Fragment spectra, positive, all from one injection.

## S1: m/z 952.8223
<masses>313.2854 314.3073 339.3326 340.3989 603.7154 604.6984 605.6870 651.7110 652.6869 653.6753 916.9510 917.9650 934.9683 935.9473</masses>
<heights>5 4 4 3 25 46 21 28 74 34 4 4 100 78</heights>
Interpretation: Ion formula C61H108NO6+; adduct and structure open. The selected precursor is its M+2 isotope peak. RT = 70.5 min

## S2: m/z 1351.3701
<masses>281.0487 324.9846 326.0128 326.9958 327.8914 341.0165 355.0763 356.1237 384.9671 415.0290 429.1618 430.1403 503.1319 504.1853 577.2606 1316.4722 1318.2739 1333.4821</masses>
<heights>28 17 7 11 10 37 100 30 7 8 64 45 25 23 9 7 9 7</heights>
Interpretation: Likely siloxane background ion. A better scan would help confirm this. (p = 0.93). RT = 70.5 min

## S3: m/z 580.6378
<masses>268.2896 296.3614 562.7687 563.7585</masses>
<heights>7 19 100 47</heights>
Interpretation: Likely inorganic or metal-containing ion. (p = 0.80). RT = 70.5 min

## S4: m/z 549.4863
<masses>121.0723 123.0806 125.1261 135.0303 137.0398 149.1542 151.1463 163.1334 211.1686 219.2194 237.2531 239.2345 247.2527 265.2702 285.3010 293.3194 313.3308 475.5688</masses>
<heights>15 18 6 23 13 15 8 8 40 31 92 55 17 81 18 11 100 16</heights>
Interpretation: Ion formula C35H65O4+; adduct and structure open. A better scan would help confirm this. RT = 70.6 min

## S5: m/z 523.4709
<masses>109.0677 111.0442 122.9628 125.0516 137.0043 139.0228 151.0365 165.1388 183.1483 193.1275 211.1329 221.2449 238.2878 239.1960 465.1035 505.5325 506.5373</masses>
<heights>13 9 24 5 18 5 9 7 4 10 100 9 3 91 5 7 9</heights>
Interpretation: Ion formula C33H63O4+; adduct and structure open. A better scan would help confirm this. RT = 70.6 min

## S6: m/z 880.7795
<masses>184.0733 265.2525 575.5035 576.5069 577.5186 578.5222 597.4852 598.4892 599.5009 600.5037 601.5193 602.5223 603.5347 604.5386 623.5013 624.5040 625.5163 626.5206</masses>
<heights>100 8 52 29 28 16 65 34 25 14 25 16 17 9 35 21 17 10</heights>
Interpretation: No confident formula. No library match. RT = 70.6 min

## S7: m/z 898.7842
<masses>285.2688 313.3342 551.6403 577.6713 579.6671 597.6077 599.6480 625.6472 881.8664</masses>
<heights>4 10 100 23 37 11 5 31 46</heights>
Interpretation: Best ion formula, uncertain: C57H104NO6+. RT = 70.7 min

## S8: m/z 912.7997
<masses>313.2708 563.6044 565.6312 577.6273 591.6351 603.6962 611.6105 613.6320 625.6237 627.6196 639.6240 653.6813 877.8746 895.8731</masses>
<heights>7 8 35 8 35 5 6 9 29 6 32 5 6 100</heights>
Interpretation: Best ion formula, uncertain: C58H106NO6+. A better scan would help confirm this. RT = 70.7 min

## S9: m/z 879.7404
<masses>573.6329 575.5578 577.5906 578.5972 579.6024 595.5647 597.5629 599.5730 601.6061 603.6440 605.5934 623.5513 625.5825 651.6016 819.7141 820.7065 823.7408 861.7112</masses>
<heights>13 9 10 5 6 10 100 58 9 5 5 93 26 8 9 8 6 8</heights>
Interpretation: Ion formula C55H100NaO6+; adduct and structure open. A better scan would help confirm this. RT = 70.7 min

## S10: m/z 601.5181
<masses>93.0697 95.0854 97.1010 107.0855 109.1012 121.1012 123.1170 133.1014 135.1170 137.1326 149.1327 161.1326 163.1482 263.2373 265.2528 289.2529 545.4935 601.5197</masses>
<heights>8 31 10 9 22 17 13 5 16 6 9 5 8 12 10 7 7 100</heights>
<ann>"C7H9+" "C7H11+" "C7H13+" "C8H11+" "C8H13+" "C9H13+" "C9H15+" "C10H13+" "C10H15+" "C10H17+" "C11H17+" "C12H17+" "C12H19+" "C18H31O+" "C18H33O+" "C20H33O+" "C36H65O3+ (C3H4O lost)" "precursor"</ann>
Interpretation: C39H69O4+; most likely C39H70O5 as [M+H-H2O]+. No structure assigned. (p = 0.85). RT = 70.7 min

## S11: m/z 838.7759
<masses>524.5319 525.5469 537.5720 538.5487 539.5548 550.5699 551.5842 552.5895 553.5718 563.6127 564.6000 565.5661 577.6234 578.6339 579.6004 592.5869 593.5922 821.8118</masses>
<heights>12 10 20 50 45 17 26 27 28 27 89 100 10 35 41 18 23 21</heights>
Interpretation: Best ion formula, uncertain: C52H102NO6+. The selected precursor is its M+2 isotope peak. RT = 70.8 min

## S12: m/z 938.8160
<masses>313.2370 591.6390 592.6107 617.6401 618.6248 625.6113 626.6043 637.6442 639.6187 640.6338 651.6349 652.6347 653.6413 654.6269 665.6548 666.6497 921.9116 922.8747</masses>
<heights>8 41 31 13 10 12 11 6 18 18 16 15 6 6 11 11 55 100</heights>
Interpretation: Best ion formula, uncertain: C60H108NO6+. RT = 70.8 min

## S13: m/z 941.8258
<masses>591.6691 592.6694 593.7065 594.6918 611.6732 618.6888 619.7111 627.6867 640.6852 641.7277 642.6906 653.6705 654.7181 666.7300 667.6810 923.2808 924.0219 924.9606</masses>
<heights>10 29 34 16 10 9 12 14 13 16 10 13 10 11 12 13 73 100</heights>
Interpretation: Best ion formula, uncertain: C59H109N2O6+. This ion alone may not settle the call. RT = 70.8 min

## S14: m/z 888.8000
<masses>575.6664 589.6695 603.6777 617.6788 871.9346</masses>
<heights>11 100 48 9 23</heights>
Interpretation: Ion formula C56H106NO6+; adduct and structure open. A better scan would help confirm this. RT = 70.8 min

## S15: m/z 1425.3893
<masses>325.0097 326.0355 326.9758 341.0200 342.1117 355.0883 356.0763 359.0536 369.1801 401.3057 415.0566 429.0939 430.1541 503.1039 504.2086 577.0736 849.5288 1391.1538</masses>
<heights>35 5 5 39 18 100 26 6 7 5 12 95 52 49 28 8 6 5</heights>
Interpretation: Likely siloxane background ion. A better scan would help confirm this. (p = 0.93). RT = 70.8 min

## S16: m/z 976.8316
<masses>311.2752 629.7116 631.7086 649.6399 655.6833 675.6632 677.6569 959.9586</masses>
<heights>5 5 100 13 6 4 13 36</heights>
<ann>"" "" "C45H91+" "" "" "C45H87O3+" "C48H85O+" ""</ann>
Interpretation: Best ion formula, uncertain: C63H110NO6+. RT = 70.9 min

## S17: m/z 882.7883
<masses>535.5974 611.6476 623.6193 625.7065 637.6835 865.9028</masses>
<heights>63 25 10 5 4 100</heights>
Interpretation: Best ion formula, uncertain: C57H104NO5+. A better scan would help confirm this. Much of the strong signal is not assigned to this ion. RT = 70.9 min

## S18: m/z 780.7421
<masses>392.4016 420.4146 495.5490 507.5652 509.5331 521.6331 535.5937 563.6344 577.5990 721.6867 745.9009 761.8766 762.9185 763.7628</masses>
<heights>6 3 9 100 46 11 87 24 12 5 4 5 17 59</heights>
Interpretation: Best ion formula, uncertain: C49H98NO5+. RT = 70.9 min

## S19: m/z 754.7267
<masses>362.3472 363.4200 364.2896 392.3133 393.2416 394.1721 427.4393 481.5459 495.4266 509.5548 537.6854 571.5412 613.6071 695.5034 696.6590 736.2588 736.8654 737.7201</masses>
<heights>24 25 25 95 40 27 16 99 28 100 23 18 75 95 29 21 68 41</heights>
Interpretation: Best ion formula, uncertain: C47H96NO5+. A better scan would help confirm this. RT = 70.9 min

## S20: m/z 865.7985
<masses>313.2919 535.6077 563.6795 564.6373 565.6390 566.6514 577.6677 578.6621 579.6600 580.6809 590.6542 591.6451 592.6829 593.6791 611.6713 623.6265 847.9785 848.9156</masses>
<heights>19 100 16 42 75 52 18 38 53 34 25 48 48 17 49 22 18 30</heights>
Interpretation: Ion formula C53H105N2O6+; adduct and structure open. This ion alone may not settle the call. RT = 71.0 min

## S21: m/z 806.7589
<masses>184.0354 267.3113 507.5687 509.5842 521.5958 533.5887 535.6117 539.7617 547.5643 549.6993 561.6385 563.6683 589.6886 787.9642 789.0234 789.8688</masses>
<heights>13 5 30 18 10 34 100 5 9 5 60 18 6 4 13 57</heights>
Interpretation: Best ion formula, uncertain: C51H100NO5+. RT = 71.0 min

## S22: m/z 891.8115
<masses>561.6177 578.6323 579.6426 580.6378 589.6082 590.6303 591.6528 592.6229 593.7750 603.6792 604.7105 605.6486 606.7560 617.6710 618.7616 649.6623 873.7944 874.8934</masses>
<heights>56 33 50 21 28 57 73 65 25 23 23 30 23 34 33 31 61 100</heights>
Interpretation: Best ion formula, uncertain: C55H107N2O6+. This ion alone may not settle the call. RT = 71.1 min

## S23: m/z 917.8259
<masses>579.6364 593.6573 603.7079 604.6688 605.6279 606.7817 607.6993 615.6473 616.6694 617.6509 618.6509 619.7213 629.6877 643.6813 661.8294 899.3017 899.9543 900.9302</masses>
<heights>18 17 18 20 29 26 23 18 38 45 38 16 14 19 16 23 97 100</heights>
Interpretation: Best ion formula, uncertain: C57H109N2O6+. A better scan would help confirm this. RT = 71.1 min

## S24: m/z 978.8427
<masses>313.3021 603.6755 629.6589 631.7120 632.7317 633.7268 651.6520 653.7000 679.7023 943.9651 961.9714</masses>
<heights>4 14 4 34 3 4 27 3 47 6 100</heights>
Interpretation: Best ion formula, uncertain: C63H112NO6+. A better scan would help confirm this. RT = 71.1 min

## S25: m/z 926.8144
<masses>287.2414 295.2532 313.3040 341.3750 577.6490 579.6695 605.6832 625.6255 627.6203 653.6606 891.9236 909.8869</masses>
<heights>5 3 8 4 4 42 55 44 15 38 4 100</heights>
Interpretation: Best ion formula, uncertain: C59H108NO6+. RT = 71.1 min

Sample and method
Organism or sample type: Homo sapiens
Acquired on: LTQ Orbitrap Velos
Preparation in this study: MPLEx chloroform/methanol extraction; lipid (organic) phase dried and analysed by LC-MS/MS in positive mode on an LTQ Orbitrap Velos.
Treatment: MERS-CoV delta16 mutant infection
Material: Calu-3 2B4 cells
Time: 0 hours
Method: lipidomics, positive mode
Project: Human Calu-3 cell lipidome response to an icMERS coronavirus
